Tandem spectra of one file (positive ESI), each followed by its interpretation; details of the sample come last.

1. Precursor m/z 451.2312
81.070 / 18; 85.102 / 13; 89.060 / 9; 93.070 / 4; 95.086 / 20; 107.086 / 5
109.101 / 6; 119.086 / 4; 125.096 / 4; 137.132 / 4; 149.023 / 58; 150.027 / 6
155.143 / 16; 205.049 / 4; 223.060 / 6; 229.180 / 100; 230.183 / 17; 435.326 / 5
Fragments with one fitting formula: 109.101 C8H13+, 95.086 C7H11+, 89.060 C4H9O2+, 85.102 C6H13+, 81.070 C6H9+. Tentative formulas, best first: C24H35O8+ 0.31. tR 305 s.

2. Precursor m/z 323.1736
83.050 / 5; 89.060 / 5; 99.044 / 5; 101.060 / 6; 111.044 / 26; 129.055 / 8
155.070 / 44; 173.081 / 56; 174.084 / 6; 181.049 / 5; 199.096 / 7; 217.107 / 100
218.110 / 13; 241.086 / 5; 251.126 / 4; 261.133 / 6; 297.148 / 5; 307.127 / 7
Fragments with one fitting formula: 129.055 C6H9O3+, 111.044 C6H7O2+, 101.060 C5H9O2+, 99.044 C5H7O2+, 89.060 C4H9O2+. tR 139 s.

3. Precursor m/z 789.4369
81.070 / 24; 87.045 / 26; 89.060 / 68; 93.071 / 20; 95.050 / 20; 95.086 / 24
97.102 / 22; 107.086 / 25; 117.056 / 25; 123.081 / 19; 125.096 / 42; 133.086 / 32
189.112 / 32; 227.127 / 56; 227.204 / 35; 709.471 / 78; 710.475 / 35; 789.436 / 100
Neutral losses: HPO3 to 709.471. Fragments with one fitting formula: 133.086 C6H13O3+, 107.086 C8H11+, 97.102 C7H13+, 95.086 C7H11+, 95.050 C6H7O+, 89.060 C4H9O2+, 87.045 C4H7O2+, 81.070 C6H9+. Possible markers: 133.086 (polyethylene glycol unit), 89.060 (polyethylene glycol unit). tR 300 s.

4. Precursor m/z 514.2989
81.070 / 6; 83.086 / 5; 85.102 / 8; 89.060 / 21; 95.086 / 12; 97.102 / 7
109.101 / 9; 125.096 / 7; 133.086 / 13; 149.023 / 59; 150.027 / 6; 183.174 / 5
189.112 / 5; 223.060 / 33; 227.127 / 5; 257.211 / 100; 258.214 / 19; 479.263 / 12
Neutral losses: H2O + NH3 to 479.263. Fragments with one fitting formula: 133.086 C6H13O3+, 109.101 C8H13+, 97.102 C7H13+, 95.086 C7H11+, 89.060 C4H9O2+, 85.102 C6H13+, 83.086 C6H11+, 81.070 C6H9+. Possible markers: 89.060 (polyethylene glycol unit). Tentative formulas, best first: C26H44NO9+ 0.21; C24H45NNaO9+ 0.15. tR 322 s.

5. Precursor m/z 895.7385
81.071 / 4; 83.087 / 3; 87.045 / 7; 95.087 / 9; 97.102 / 4; 109.103 / 5
115.077 / 10; 117.091 / 17 (C6H13O2+); 175.135 / 10; 233.177 / 5; 293.209 / 24 (C16H30NaO3+); 294.216 / 4
319.224 / 15 (C18H32NaO3+); 613.483 / 30; 614.494 / 10 (C39H66O5+•); 615.495 / 3; 639.505 / 4; 895.735 / 100 (C55H100NaO7+ (precursor))
Best ion formula, uncertain: C55H100NaO7+. Another ion of the same compound would help confirm this. tR 453 s.

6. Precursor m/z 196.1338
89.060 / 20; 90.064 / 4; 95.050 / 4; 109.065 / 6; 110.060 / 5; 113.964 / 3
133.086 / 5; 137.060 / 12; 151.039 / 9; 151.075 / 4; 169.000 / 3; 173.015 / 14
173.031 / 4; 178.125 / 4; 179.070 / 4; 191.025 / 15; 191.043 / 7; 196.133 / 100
The ion is C11H18NO2+. tR 31 s.

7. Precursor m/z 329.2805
81.070 / 6 (C6H9+); 84.081 / 85 (C5H10N+); 85.085 / 5; 95.086 / 7 (C7H11+); 130.086 / 13 (C6H12NO2+); 147.113 / 7 (C6H15N2O2+)
161.059 / 4; 187.075 / 6; 203.107 / 100; 215.107 / 12; 229.122 / 6; 240.232 / 57 (C15H30NO+ (C3H7NO2 lost))
241.235 / 11; 243.138 / 13; 243.174 / 10; 266.247 / 14 (C17H32NO+ (CH5NO2 lost)); 285.185 / 14; 329.280 / 31 (C18H37N2O3+ (precursor))
Best ion formula, uncertain: C18H37N2O3+. tR 257 s.
Ranked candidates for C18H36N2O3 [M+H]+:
  Lauroyl Lysine, CCCCCCCCCCCC(=O)NCCCCC(N)C(=O)O 0.14
  Lys-C12:0, CCCCCCCCCCCC(=O)NC(CCCCN)C(=O)O 0.09
  none of these 0.77

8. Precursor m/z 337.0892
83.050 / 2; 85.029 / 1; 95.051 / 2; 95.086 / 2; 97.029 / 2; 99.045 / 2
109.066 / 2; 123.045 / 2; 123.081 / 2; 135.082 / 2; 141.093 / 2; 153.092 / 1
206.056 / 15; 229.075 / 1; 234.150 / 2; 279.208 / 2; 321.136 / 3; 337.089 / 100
Best ion formula, uncertain: C14H18NaO8+. The call may need more than this one scan. tR 116 s.

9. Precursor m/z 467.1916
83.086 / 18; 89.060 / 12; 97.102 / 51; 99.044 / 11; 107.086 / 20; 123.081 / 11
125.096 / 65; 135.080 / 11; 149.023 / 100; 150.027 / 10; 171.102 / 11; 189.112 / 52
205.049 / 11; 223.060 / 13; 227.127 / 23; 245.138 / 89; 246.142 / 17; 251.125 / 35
Tentative formulas, best first: C23H31O10+ 0.88. If right, neutral C23H30O10, [M+H]+. Assuming C23H31O10+: assigned ions: 245.138 C12H21O5+, 227.127 C12H19O4+, 223.060 C11H11O5+, 205.049 C11H9O4+, 189.112 C9H17O4+, 171.102 C9H15O3+, 149.023 C8H5O3+, 107.086 C8H11+, 99.044 C5H7O2+, 97.102 C7H13+, 89.060 C4H9O2+, 83.086 C6H11+. tR 210 s.

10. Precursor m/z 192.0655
87.045 / 11 (C4H7O2+); 91.056 / 6; 95.050 / 4; 105.070 / 5 (C8H9+ (C2HNO3 lost)); 107.960 / 4; 130.029 / 4
133.067 / 7; 133.103 / 3; 135.046 / 5; 147.044 / 33 (C9H7O2+ (CH3NO lost)); 148.049 / 3; 161.062 / 7
174.055 / 100 (C10H8NO2+ (H2O lost)); 175.059 / 12; 192.068 / 4 (C10H10NO3+ (precursor))
Likely formula C10H9NO3 ([M+H]+, ion C10H10NO3+). Likely class: Isoindoles and derivatives. tR 39 s.
Ranked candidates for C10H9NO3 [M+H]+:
  2-(2-hydroxyethyl)isoindole-1,3-dione, O=C1c2ccccc2C(=O)N1CCO 0.42
  3-(2-hydroxyethylimino)-2-benzofuran-1-one, O=C1OC(=NCCO)c2ccccc21 0.21
  none of these 0.37

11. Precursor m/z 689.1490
79.055 / 14 (C6H7+); 81.034 / 15 (C5H5O+); 81.071 / 9; 83.050 / 12 (C5H7O+); 89.061 / 9; 93.070 / 10 (C7H9+)
95.050 / 13 (C6H7O+); 95.086 / 9 (C7H11+); 105.070 / 8 (C8H9+); 107.086 / 12 (C8H11+); 123.081 / 10; 125.098 / 11
131.087 / 8; 133.103 / 8; 149.023 / 65 (C8H5O3+); 205.053 / 19; 279.091 / 9; 689.148 / 100 (C33H30NaO15+ (precursor))
Likely formula C33H30O15 ([M+Na]+, ion C33H30NaO15+). Another ion of the same compound would help confirm this. tR 247 s.

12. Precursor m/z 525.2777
81.071 / 4; 89.060 / 5 (C4H9O2+); 95.086 / 9 (C7H11+); 97.102 / 5 (C7H13+); 107.086 / 6 (C8H11+); 109.102 / 6 (C8H13+)
123.081 / 4; 125.096 / 9; 133.086 / 4; 189.112 / 5 (C9H17O4+); 227.127 / 4; 323.087 / 4 (C10H21NaO8P+)
367.113 / 19 (C12H25NaO9P+); 383.277 / 11 (C20H40NaO5+); 445.313 / 100 (C22H46NaO7+ (HPO3 lost)); 446.317 / 30; 507.265 / 6; 525.279 / 95 (C22H47NaO10P+ (precursor))
[M+Na]+ of C22H47O10P; a weak lead is CCCCCCCCCCOCCOCCOCCOCCOCCOCCOP(=O)(O)O or something close to it. tR 292 s.
Ranked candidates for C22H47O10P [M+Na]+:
  CCCCCCCCCCOCCOCCOCCOCCOCCOCCOP(=O)(O)O 0.60
  none of these 0.40

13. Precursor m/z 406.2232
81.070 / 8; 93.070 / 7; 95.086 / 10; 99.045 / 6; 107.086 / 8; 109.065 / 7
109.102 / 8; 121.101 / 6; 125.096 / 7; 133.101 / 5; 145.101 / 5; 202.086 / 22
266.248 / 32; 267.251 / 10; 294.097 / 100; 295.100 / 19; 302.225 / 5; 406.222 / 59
Tentative formulas, best first: C22H32NO6+ 0.50. Assuming C22H32NO6+: main product ions: 294.097 C14H16NO6+, 202.086 C12H12NO2+, 145.101 C11H13+, 133.101 C10H13+, 121.101 C9H13+, 109.102 C8H13+, 109.065 C7H9O+, 107.086 C8H11+, 99.045 C5H7O2+, 95.086 C7H11+, 93.070 C7H9+, 81.070 C6H9+. tR 281 s.

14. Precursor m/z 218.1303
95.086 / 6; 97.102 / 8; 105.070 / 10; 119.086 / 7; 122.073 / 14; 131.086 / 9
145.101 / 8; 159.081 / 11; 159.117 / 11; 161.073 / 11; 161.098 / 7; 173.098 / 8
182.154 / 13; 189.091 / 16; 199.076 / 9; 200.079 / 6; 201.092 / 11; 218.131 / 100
Neutral losses: HCl to 182.154. Fragments with one fitting formula: 159.117 C12H15+, 145.101 C11H13+, 131.086 C10H11+, 119.086 C9H11+, 105.070 C8H9+, 97.102 C7H13+, 95.086 C7H11+. tR 172 s.

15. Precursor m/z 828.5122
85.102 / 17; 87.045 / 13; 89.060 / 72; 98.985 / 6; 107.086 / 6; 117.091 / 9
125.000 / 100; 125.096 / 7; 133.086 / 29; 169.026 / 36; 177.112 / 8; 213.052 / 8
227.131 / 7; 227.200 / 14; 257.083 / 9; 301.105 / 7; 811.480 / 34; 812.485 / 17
Fragments with one fitting formula: 133.086 C6H13O3+, 117.091 C6H13O2+, 107.086 C8H11+, 89.060 C4H9O2+, 87.045 C4H7O2+, 85.102 C6H13+. Possible markers: 133.086 (polyethylene glycol unit), 89.060 (polyethylene glycol unit). tR 299 s.

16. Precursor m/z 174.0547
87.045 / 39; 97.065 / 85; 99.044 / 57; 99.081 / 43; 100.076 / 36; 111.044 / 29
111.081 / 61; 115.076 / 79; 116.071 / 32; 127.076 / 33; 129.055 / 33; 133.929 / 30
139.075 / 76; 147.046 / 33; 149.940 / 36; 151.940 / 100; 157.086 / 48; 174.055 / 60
The ion is C10H8NO2+. Another ion of the same compound would help confirm this. Much of the strong signal is not assigned to this ion. tR 38 s.

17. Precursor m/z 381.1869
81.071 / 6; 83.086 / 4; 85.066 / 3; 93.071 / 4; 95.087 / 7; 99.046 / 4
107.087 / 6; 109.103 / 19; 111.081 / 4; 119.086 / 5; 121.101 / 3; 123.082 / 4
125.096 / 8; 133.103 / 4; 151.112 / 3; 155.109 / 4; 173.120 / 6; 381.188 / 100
The ion is C18H30NaO7+. Another ion of the same compound would help confirm this. tR 287 s.

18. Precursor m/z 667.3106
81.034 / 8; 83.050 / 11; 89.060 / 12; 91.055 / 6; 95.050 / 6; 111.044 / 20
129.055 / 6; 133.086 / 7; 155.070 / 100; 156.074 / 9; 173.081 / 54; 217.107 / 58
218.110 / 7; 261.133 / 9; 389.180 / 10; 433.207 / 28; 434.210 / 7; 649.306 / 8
Tentative formulas, best first: C37H47O11+ 0.75. If right, neutral C37H46O11, [M+H]+. Assuming C37H47O11+: main product ions: 433.207 C20H33O10+, 389.180 C18H29O9+, 261.133 C12H21O6+, 217.107 C10H17O5+, 173.081 C8H13O4+, 155.070 C8H11O3+, 129.055 C6H9O3+, 111.044 C6H7O2+, 95.050 C6H7O+, 91.055 C7H7+, 83.050 C5H7O+, 81.034 C5H5O+. tR 230 s.

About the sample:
Listed for the study as a whole: Homo sapiens, environmental samples
Mass spectrometer: Orbitrap (Q-Exactive)
Study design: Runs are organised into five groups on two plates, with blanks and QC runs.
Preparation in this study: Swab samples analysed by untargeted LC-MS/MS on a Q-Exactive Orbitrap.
Material: swab
Accession: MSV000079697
